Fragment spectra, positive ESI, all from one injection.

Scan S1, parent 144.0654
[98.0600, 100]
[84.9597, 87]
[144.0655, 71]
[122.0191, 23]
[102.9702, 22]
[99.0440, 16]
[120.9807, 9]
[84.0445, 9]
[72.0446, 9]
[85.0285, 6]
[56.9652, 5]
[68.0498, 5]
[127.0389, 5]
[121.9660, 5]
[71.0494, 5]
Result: Composition C6H10NO3+; not identified further. Possibly formed in the source. Observed at 1.1 min.

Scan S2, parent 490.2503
[86.0965, 100] = C5H12N+
[116.0706, 61] = C5H10NO2+
[229.1546, 38] = C11H21N2O3+
[72.0810, 31] = C4H10N+
[70.0654, 25] = C4H8N+
[270.1081, 17] = C11H16N3O5+
[187.0713, 15] = C7H11N2O4+
[132.1020, 14] = C6H14NO2+
[84.0444, 14] = C4H6NO+
[159.0765, 14] = C6H11N2O3+
[288.1178, 13] = C11H18N3O6+
[129.1021, 12] = C6H13N2O+
[74.0603, 11] = C3H8NO+
[261.1433, 10] = C11H21N2O5+
[187.1438, 10] = C9H19N2O2+
[215.1389, 9] = C10H19N2O3+
[84.0808, 9] = C5H10N+
[102.0550, 9] = C4H8NO2+
[195.0762, 8] = C9H11N2O3+
[244.0928, 8] = C9H14N3O5+
[203.1393, 8] = C9H19N2O3+
[87.0997, 8]
Result: Likely formula C20H35N5O9 ([M+H]+, ion C20H36N5O9+). Likely class: Polypeptides. This scan alone may not settle the call. Observed at 1.0 min.

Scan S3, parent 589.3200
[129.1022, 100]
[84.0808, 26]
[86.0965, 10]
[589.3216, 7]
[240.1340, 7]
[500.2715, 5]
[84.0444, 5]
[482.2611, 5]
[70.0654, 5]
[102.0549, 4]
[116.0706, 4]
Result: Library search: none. No formula scored well. By mass alone: 86.0965 C5H12N+, 84.0808 C5H10N+, 84.0444 C4H6NO+. Observed at 0.5 min.

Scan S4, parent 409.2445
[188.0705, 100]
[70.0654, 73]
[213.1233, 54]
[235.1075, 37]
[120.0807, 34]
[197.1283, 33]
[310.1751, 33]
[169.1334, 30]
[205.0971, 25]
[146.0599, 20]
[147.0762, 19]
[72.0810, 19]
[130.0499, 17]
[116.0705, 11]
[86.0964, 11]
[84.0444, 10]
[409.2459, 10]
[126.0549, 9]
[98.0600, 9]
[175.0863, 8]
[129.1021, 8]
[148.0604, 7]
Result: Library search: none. Formula candidates: C20H33N4O5+ (score 0.12, explains 100%). By mass alone: 147.0762 C5H11N2O3+, 130.0499 C5H8NO3+, 120.0807 C8H10N+, 116.0705 C5H10NO2+, 98.0600 C5H8NO+, 86.0964 C5H12N+, 84.0444 C4H6NO+, 72.0810 C4H10N+, 70.0654 C4H8N+. Observed at 0.7 min.

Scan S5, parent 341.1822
[116.0705, 100] = C5H10NO2+
[70.0654, 89] = C4H8N+
[181.0971, 54] = C9H13N2O2+ loss of C6H12N2O3
[209.0920, 43] = C10H13N2O3+ loss of C5H12N2O2
[208.1080, 40] = C10H14N3O2+ loss of C5H11NO3
[180.1130, 32] = C9H14N3O+ loss of C6H11NO4
[323.1708, 26] = C15H23N4O4+ loss of H2O
[84.0444, 18] = C4H6NO+
[110.0712, 16] = C5H8N3+
[83.0604, 12] = C4H7N2+
[84.0808, 11] = C5H10N+
[120.0807, 11] = C8H10N+
[213.1232, 9] = C10H17N2O3+ loss of C5H8N2O2
[129.1022, 7] = C6H13N2O+
[72.0810, 7] = C4H10N+
[130.0862, 7] = C6H12NO2+
[137.0458, 6] = C5H5N4O+
[86.0964, 6] = C5H12N+
[88.0393, 5] = C3H6NO2+
[156.0766, 5] = C6H10N3O2+ loss of C9H15NO3
[136.0757, 5] = C8H10NO+
[130.0499, 5] = C5H8NO3+
Result: [M+H]+ of C15H24N4O5; probably Gln-Pro-Pro, NC(=O)CCC(N)C(=O)N1CCCC1C(=O)N1CCCC1C(=O)O or a near isomer. Likely class: Polypeptides. Observed at 0.5 min.
Ranked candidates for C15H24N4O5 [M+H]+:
Gln-Pro-Pro, NC(=O)CCC(N)C(=O)N1CCCC1C(=O)N1CCCC1C(=O)O 0.73
something else 0.27

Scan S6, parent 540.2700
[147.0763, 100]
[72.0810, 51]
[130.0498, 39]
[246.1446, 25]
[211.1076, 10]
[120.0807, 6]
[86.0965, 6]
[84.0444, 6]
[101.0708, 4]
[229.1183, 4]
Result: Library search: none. Formula candidates: C29H38N3O7+ (score 0.13, explains 97%). By mass alone: 147.0763 C5H11N2O3+, 130.0498 C5H8NO3+, 120.0807 C8H10N+, 86.0965 C5H12N+, 84.0444 C4H6NO+, 72.0810 C4H10N+. Observed at 0.5 min.

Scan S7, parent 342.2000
[342.2022, 100] = C16H28N3O5+ precursor
[110.0713, 65] = C5H8N3+
[219.1493, 51] = C13H19N2O+ loss of C3H9NO4
[70.0654, 39] = C4H8N+
[310.1751, 39] = C15H24N3O4+ loss of CH4O
[156.0768, 25] = C6H10N3O2+ loss of C10H18O3
[86.0964, 24] = C5H12N+
[246.1598, 23] = C14H20N3O+ loss of C2H8O4
[292.1649, 21] = C15H22N3O3+ loss of CH6O2
[264.1701, 17] = C14H22N3O2+ loss of C2H6O3
[130.0862, 14] = C6H12NO2+
[116.0706, 11] = C5H10NO2+
[129.1021, 11] = C6H13N2O+
[185.0920, 10] = C8H13N2O3+ loss of C8H15NO2
[136.0756, 10] = C8H10NO+
[296.1958, 10] = C15H26N3O3+ loss of CH2O2
[170.0425, 10]
[72.0810, 10] = C4H10N+
[95.0602, 9] = C5H7N2+
[214.0508, 8]
[152.0321, 8]
[84.0809, 8] = C5H10N+
Result: Best ion formula, uncertain: C16H28N3O5+. Observed at 0.7 min.

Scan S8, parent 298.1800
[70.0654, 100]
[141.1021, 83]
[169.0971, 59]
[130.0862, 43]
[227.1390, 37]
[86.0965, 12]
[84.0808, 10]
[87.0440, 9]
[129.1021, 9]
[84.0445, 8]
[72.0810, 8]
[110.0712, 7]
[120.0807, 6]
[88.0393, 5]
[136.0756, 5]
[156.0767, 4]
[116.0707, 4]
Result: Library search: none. No formula scored well. By mass alone: 120.0807 C8H10N+, 110.0712 C5H8N3+, 88.0393 C3H6NO2+, 87.0440 C4H7O2+, 86.0965 C5H12N+, 84.0808 C5H10N+, 84.0445 C4H6NO+, 72.0810 C4H10N+, 70.0654 C4H8N+. Observed at 0.8 min.

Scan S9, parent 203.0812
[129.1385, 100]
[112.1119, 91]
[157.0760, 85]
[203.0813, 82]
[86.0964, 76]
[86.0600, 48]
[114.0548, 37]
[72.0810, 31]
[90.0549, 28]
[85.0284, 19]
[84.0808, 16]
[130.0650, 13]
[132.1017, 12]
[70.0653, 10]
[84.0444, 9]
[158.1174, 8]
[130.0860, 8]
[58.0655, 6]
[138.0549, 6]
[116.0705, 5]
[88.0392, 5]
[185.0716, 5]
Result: Composition C11H11N2O2+; not identified further. Observed at 0.4 min.

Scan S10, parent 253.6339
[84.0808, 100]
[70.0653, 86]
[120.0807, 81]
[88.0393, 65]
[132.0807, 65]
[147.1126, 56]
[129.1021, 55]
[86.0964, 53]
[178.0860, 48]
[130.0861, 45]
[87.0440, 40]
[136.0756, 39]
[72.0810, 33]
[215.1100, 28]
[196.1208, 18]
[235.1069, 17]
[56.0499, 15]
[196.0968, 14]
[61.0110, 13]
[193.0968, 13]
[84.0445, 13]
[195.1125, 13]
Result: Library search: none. No formula scored well. Observed at 0.9 min.

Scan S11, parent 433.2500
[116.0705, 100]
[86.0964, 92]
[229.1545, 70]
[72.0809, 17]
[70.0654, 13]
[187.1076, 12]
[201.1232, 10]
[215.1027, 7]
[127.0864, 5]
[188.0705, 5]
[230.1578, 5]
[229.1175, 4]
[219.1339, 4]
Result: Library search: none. No formula scored well. By mass alone: 116.0705 C5H10NO2+, 86.0964 C5H12N+, 72.0809 C4H10N+, 70.0654 C4H8N+. Observed at 0.9 min.

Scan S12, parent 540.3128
[124.0869, 100] = C6H10N3+
[209.1032, 54] = C9H13N4O2+
[540.3141, 23] = C24H42N7O7+ precursor
[322.1869, 19]
[304.1759, 18]
[136.0759, 16] = C8H10NO+
[181.1083, 10] = C8H13N4O+
[421.2556, 8] = C20H33N6O4+ loss of C4H9NO3
[70.0654, 7] = C4H8N+
[116.0705, 7] = C5H10NO2+
[152.0818, 7] = C7H10N3O+
[120.0807, 7] = C8H10N+
[213.1231, 6] = C10H17N2O3+
[86.0964, 6] = C5H12N+
[197.1281, 5] = C10H17N2O2+
[312.1908, 4] = C15H26N3O4+
[276.1815, 4]
[294.1918, 4]
[169.1335, 4] = C9H17N2O+
Result: Likely formula C24H41N7O7 ([M+H]+, ion C24H42N7O7+). Likely class: Polypeptides. Observed at 0.9 min.

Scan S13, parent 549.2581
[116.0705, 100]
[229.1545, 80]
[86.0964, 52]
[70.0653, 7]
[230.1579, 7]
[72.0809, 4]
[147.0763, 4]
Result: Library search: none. Formula candidates: C31H37N2O7+ (score 0.14, explains 89%). By mass alone: 116.0705 C5H10NO2+, 86.0964 C5H12N+, 70.0653 C4H8N+. Observed at 0.7 min.

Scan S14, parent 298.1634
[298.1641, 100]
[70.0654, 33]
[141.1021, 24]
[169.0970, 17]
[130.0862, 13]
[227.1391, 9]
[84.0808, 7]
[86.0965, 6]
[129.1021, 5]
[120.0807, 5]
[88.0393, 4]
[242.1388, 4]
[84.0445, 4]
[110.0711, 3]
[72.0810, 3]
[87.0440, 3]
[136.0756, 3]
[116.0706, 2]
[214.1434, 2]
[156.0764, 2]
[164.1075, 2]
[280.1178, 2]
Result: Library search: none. No formula scored well. By mass alone: 164.1075 C10H14NO+, 130.0862 C6H12NO2+, 120.0807 C8H10N+, 116.0706 C5H10NO2+, 110.0711 C5H8N3+, 88.0393 C3H6NO2+, 87.0440 C4H7O2+, 86.0965 C5H12N+, 84.0808 C5H10N+, 84.0445 C4H6NO+, 72.0810 C4H10N+, 70.0654 C4H8N+. Observed at 0.7 min.

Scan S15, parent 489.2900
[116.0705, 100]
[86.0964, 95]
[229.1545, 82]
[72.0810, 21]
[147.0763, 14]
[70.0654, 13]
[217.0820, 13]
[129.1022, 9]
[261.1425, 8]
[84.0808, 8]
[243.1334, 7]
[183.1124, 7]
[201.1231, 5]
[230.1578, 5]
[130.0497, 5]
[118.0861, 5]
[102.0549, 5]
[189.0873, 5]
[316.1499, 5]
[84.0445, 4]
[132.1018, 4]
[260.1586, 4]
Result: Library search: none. Formula candidates: C22H41N4O8+ (score 0.10, explains 93%). By mass alone: 147.0763 C5H11N2O3+, 130.0497 C5H8NO3+, 118.0861 C5H12NO2+, 116.0705 C5H10NO2+, 102.0549 C4H8NO2+, 86.0964 C5H12N+, 84.0808 C5H10N+, 72.0810 C4H10N+, 70.0654 C4H8N+. Observed at 0.8 min.

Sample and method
Source given for the study: environmental samples
Mass spectrometer: Q Exactive
Preparation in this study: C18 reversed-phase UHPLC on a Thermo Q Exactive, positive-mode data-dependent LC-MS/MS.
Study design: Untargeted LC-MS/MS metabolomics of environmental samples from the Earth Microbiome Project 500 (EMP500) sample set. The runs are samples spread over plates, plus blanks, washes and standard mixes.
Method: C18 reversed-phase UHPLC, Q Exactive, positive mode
Study: EMP 500 Metabolomics
MassIVE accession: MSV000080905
